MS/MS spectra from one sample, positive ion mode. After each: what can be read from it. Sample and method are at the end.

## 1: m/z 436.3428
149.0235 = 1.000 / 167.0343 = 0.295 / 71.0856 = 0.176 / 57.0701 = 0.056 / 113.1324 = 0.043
Ion C26H46NO4+, likely [M+NH4]+ of C26H42O4; structure open. Class: Benzene and substituted derivatives. Eluted at 8.9 min.
Chance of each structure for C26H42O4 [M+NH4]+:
- Dinonyl phthalate, CCCCCCCCCOC(=O)c1ccccc1C(=O)OCCCCCCCCC: 11%
- Octyl decyl phthalate, CCCCCCCCCCOC(=O)c1ccccc1C(=O)OCCCCCCCC: 5%
- 1-O-heptyl 2-O-undecyl benzene-1,2-dicarboxylate, CCCCCCCCCCCOC(=O)c1ccccc1C(=O)OCCCCCCC: 4%
- bis(2-ethylheptyl) benzene-1,2-dicarboxylate, CCCCCC(CC)COC(=O)c1ccccc1C(=O)OCC(CC)CCCCC: 3%
- other: 77%
Assigned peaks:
- m/z 57.0701 C4H9+
- m/z 71.0856 C5H11+
- m/z 113.1324 C8H17+
- m/z 149.0235 C8H5O3+
- m/z 167.0343 C8H7O4+

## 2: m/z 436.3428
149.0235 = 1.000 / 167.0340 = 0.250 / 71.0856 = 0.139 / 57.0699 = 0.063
Ion C26H46NO4+, likely [M+NH4]+ of C26H42O4; structure open. Class: Benzene and substituted derivatives. Eluted at 10.2 min.
Chance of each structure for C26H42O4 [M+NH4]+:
- Dinonyl phthalate, CCCCCCCCCOC(=O)c1ccccc1C(=O)OCCCCCCCCC: 11%
- Octyl decyl phthalate, CCCCCCCCCCOC(=O)c1ccccc1C(=O)OCCCCCCCC: 5%
- 1-O-heptyl 2-O-undecyl benzene-1,2-dicarboxylate, CCCCCCCCCCCOC(=O)c1ccccc1C(=O)OCCCCCCC: 4%
- bis(2-ethylheptyl) benzene-1,2-dicarboxylate, CCCCCC(CC)COC(=O)c1ccccc1C(=O)OCC(CC)CCCCC: 3%
- other: 77%
Assigned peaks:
- m/z 57.0699 C4H9+
- m/z 71.0856 C5H11+
- m/z 149.0235 C8H5O3+
- m/z 167.0340 C8H7O4+

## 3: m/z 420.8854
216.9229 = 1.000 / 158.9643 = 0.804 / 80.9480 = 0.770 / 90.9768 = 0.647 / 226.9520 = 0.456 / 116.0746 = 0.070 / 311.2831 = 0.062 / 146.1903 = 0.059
Likely inorganic or metal-containing ion. Eluted at 7.9 min.

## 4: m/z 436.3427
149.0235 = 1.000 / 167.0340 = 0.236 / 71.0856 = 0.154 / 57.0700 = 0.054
Ion C26H46NO4+, likely [M+NH4]+ of C26H42O4; structure open. Class: Benzene and substituted derivatives. Eluted at 9.7 min.
Chance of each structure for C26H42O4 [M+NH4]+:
- Dinonyl phthalate, CCCCCCCCCOC(=O)c1ccccc1C(=O)OCCCCCCCCC: 11%
- Octyl decyl phthalate, CCCCCCCCCCOC(=O)c1ccccc1C(=O)OCCCCCCCC: 5%
- 1-O-heptyl 2-O-undecyl benzene-1,2-dicarboxylate, CCCCCCCCCCCOC(=O)c1ccccc1C(=O)OCCCCCCC: 4%
- bis(2-ethylheptyl) benzene-1,2-dicarboxylate, CCCCCC(CC)COC(=O)c1ccccc1C(=O)OCC(CC)CCCCC: 3%
- other: 77%
Assigned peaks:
- m/z 57.0700 C4H9+
- m/z 71.0856 C5H11+
- m/z 149.0235 C8H5O3+
- m/z 167.0340 C8H7O4+

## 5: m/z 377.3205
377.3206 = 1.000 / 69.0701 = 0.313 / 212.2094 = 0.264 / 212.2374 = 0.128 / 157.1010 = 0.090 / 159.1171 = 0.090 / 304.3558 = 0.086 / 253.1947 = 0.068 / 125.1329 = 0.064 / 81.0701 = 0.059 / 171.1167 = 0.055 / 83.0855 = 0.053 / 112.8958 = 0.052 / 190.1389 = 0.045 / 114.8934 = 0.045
Best ion formula, uncertain: C28H41+. The call may need more than this one scan. Eluted at 8.6 min.
Chance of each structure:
- Cc1c2c(cc3c1CCC1(C)C3CCC1C(C)C=CC(C)C(C)C)CCC=C2 as [M+H]+: 9%
- Cc1c2c(cc3c1CCC1(C)C3CCC1C(C)C=CC(C)C(C)C)CC(O)CC2 as [M+H-H2O]+: 3%
- Cc1c2c(cc3c1CCC1(C)C(C(C)CCC(C)C(C)C)CC(O)C31O)CCCC2 as [M+H-2H2O]+: 3%
- other: 85%
Assigned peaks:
- m/z 69.0701 C5H9+
- m/z 81.0701 C6H9+
- m/z 83.0855 C6H11+
- m/z 125.1329 C9H17+
- m/z 157.1010 C12H13+
- m/z 159.1171 C12H15+
- m/z 171.1167 C13H15+
- m/z 253.1947 C19H25+
- m/z 377.3206 C28H41+ (precursor)

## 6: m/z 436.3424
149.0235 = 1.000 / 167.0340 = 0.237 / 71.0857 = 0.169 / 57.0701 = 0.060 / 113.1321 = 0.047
Ion C26H46NO4+, likely [M+NH4]+ of C26H42O4; structure open. Class: Benzene and substituted derivatives. Eluted at 8.4 min.
Chance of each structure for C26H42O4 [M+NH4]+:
- Dinonyl phthalate, CCCCCCCCCOC(=O)c1ccccc1C(=O)OCCCCCCCCC: 11%
- Octyl decyl phthalate, CCCCCCCCCCOC(=O)c1ccccc1C(=O)OCCCCCCCC: 5%
- 1-O-heptyl 2-O-undecyl benzene-1,2-dicarboxylate, CCCCCCCCCCCOC(=O)c1ccccc1C(=O)OCCCCCCC: 4%
- bis(2-ethylheptyl) benzene-1,2-dicarboxylate, CCCCCC(CC)COC(=O)c1ccccc1C(=O)OCC(CC)CCCCC: 3%
- other: 77%
Assigned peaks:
- m/z 57.0701 C4H9+
- m/z 71.0857 C5H11+
- m/z 113.1321 C8H17+
- m/z 149.0235 C8H5O3+
- m/z 167.0340 C8H7O4+

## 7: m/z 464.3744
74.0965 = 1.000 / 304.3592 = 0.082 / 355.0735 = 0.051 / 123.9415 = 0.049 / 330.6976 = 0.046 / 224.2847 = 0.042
Best ion formula, uncertain: C28H50NO4+. Eluted at 9.5 min.
Assigned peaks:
- m/z 74.0965 C4H12N+

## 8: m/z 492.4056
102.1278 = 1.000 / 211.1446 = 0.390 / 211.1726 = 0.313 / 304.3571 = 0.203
Best ion formula, uncertain: C30H54NO4+. Eluted at 9.7 min.
Assigned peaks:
- m/z 102.1278 C6H16N+

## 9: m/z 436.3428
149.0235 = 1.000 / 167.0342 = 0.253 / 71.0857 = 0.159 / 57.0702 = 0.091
Ion C26H46NO4+, likely [M+NH4]+ of C26H42O4; structure open. Class: Benzene and substituted derivatives. Eluted at 9.9 min.
Chance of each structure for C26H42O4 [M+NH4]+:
- Dinonyl phthalate, CCCCCCCCCOC(=O)c1ccccc1C(=O)OCCCCCCCCC: 11%
- Octyl decyl phthalate, CCCCCCCCCCOC(=O)c1ccccc1C(=O)OCCCCCCCC: 5%
- 1-O-heptyl 2-O-undecyl benzene-1,2-dicarboxylate, CCCCCCCCCCCOC(=O)c1ccccc1C(=O)OCCCCCCC: 4%
- bis(2-ethylheptyl) benzene-1,2-dicarboxylate, CCCCCC(CC)COC(=O)c1ccccc1C(=O)OCC(CC)CCCCC: 3%
- other: 77%
Assigned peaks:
- m/z 57.0702 C4H9+
- m/z 71.0857 C5H11+
- m/z 149.0235 C8H5O3+
- m/z 167.0342 C8H7O4+

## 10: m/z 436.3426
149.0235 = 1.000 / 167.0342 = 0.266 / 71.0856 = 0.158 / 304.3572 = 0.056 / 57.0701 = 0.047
Ion C26H46NO4+, likely [M+NH4]+ of C26H42O4; structure open. Class: Benzene and substituted derivatives. Eluted at 8.1 min.
Chance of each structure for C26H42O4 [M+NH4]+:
- Dinonyl phthalate, CCCCCCCCCOC(=O)c1ccccc1C(=O)OCCCCCCCCC: 11%
- Octyl decyl phthalate, CCCCCCCCCCOC(=O)c1ccccc1C(=O)OCCCCCCCC: 5%
- 1-O-heptyl 2-O-undecyl benzene-1,2-dicarboxylate, CCCCCCCCCCCOC(=O)c1ccccc1C(=O)OCCCCCCC: 4%
- bis(2-ethylheptyl) benzene-1,2-dicarboxylate, CCCCCC(CC)COC(=O)c1ccccc1C(=O)OCC(CC)CCCCC: 3%
- other: 77%
Assigned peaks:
- m/z 57.0701 C4H9+
- m/z 71.0856 C5H11+
- m/z 149.0235 C8H5O3+
- m/z 167.0342 C8H7O4+

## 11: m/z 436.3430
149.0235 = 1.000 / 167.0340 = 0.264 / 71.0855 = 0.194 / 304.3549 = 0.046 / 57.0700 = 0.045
Ion C26H46NO4+, likely [M+NH4]+ of C26H42O4; structure open. Class: Benzene and substituted derivatives. Eluted at 14.6 min.
Chance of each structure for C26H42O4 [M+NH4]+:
- Dinonyl phthalate, CCCCCCCCCOC(=O)c1ccccc1C(=O)OCCCCCCCCC: 11%
- Octyl decyl phthalate, CCCCCCCCCCOC(=O)c1ccccc1C(=O)OCCCCCCCC: 5%
- 1-O-heptyl 2-O-undecyl benzene-1,2-dicarboxylate, CCCCCCCCCCCOC(=O)c1ccccc1C(=O)OCCCCCCC: 4%
- bis(2-ethylheptyl) benzene-1,2-dicarboxylate, CCCCCC(CC)COC(=O)c1ccccc1C(=O)OCC(CC)CCCCC: 3%
- other: 77%
Assigned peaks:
- m/z 57.0700 C4H9+
- m/z 71.0855 C5H11+
- m/z 149.0235 C8H5O3+
- m/z 167.0340 C8H7O4+

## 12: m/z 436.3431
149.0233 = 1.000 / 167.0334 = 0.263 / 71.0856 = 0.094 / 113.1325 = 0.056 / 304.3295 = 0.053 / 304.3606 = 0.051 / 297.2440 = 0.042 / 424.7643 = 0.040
Ion C26H46NO4+, likely [M+NH4]+ of C26H42O4; structure open. Class: Benzene and substituted derivatives. Eluted at 14.1 min.
Chance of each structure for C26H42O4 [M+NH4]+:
- Dinonyl phthalate, CCCCCCCCCOC(=O)c1ccccc1C(=O)OCCCCCCCCC: 11%
- Octyl decyl phthalate, CCCCCCCCCCOC(=O)c1ccccc1C(=O)OCCCCCCCC: 5%
- 1-O-heptyl 2-O-undecyl benzene-1,2-dicarboxylate, CCCCCCCCCCCOC(=O)c1ccccc1C(=O)OCCCCCCC: 4%
- bis(2-ethylheptyl) benzene-1,2-dicarboxylate, CCCCCC(CC)COC(=O)c1ccccc1C(=O)OCC(CC)CCCCC: 3%
- other: 77%
Assigned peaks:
- m/z 71.0856 C5H11+
- m/z 113.1325 C8H17+
- m/z 149.0233 C8H5O3+
- m/z 167.0334 C8H7O4+
- m/z 297.2440 C18H33O3+

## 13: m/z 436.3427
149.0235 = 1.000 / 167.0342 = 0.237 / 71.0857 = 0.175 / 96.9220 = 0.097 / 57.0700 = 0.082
Ion C26H46NO4+, likely [M+NH4]+ of C26H42O4; structure open. Class: Benzene and substituted derivatives. Eluted at 7.9 min.
Chance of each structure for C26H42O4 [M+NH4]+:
- Dinonyl phthalate, CCCCCCCCCOC(=O)c1ccccc1C(=O)OCCCCCCCCC: 11%
- Octyl decyl phthalate, CCCCCCCCCCOC(=O)c1ccccc1C(=O)OCCCCCCCC: 5%
- 1-O-heptyl 2-O-undecyl benzene-1,2-dicarboxylate, CCCCCCCCCCCOC(=O)c1ccccc1C(=O)OCCCCCCC: 4%
- bis(2-ethylheptyl) benzene-1,2-dicarboxylate, CCCCCC(CC)COC(=O)c1ccccc1C(=O)OCC(CC)CCCCC: 3%
- other: 77%
Assigned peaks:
- m/z 57.0700 C4H9+
- m/z 71.0857 C5H11+
- m/z 149.0235 C8H5O3+
- m/z 167.0342 C8H7O4+

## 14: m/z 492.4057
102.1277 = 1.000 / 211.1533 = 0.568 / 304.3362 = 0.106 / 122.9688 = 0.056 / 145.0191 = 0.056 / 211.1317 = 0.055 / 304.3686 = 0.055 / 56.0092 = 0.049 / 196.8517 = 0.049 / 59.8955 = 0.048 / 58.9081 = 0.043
Best ion formula, uncertain: C30H54NO4+. Eluted at 10.4 min.
Chance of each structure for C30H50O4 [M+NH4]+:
- CC(C(O)CC(=O)C(C)(C)O)C1CCC2(C)C3=C(CCC12C)C1(C)CCC(O)C(C)(C)C1CC3: 12%
- other: 88%
Assigned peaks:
- m/z 102.1277 C6H16N+

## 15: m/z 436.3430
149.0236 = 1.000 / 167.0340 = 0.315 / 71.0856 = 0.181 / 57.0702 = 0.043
Ion C26H46NO4+, likely [M+NH4]+ of C26H42O4; structure open. Class: Benzene and substituted derivatives. Eluted at 14.9 min.
Chance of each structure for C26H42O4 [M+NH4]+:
- Dinonyl phthalate, CCCCCCCCCOC(=O)c1ccccc1C(=O)OCCCCCCCCC: 11%
- Octyl decyl phthalate, CCCCCCCCCCOC(=O)c1ccccc1C(=O)OCCCCCCCC: 5%
- 1-O-heptyl 2-O-undecyl benzene-1,2-dicarboxylate, CCCCCCCCCCCOC(=O)c1ccccc1C(=O)OCCCCCCC: 4%
- bis(2-ethylheptyl) benzene-1,2-dicarboxylate, CCCCCC(CC)COC(=O)c1ccccc1C(=O)OCC(CC)CCCCC: 3%
- other: 77%
Assigned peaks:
- m/z 57.0702 C4H9+
- m/z 71.0856 C5H11+
- m/z 149.0236 C8H5O3+
- m/z 167.0340 C8H7O4+

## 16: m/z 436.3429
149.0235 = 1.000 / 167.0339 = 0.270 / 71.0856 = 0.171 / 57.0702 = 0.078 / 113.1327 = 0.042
Ion C26H46NO4+, likely [M+NH4]+ of C26H42O4; structure open. Class: Benzene and substituted derivatives. Eluted at 9.1 min.
Chance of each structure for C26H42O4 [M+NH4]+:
- Dinonyl phthalate, CCCCCCCCCOC(=O)c1ccccc1C(=O)OCCCCCCCCC: 11%
- Octyl decyl phthalate, CCCCCCCCCCOC(=O)c1ccccc1C(=O)OCCCCCCCC: 5%
- 1-O-heptyl 2-O-undecyl benzene-1,2-dicarboxylate, CCCCCCCCCCCOC(=O)c1ccccc1C(=O)OCCCCCCC: 4%
- bis(2-ethylheptyl) benzene-1,2-dicarboxylate, CCCCCC(CC)COC(=O)c1ccccc1C(=O)OCC(CC)CCCCC: 3%
- other: 77%
Assigned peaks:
- m/z 57.0702 C4H9+
- m/z 71.0856 C5H11+
- m/z 113.1327 C8H17+
- m/z 149.0235 C8H5O3+
- m/z 167.0339 C8H7O4+

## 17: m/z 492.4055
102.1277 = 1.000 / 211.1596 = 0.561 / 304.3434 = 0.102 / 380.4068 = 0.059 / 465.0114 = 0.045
Best ion formula, uncertain: C30H54NO4+. Eluted at 9.9 min.
Assigned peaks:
- m/z 102.1277 C6H16N+

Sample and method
Organism: Komagataella phaffii
Acquired on: Q Exactive HF
Study design: Lipidomics of the yeast Komagataella phaffii was used as a benchmark material to validate lipid class quantification. Six replicate data-dependent runs were acquired with two-dimensional HILIC and reverse-phase LC-MS/MS in positive ion mode. There are no experimental groups to compare.
Method: 2D HILIC-RP LC-MS/MS, positive mode, Q Exactive HF, data-dependent
Material: yeast cells lipid extract
Study: Komagataella phaffii lipids 2D RP HILIC
Tags: yeast, RP, HILIC, lipids
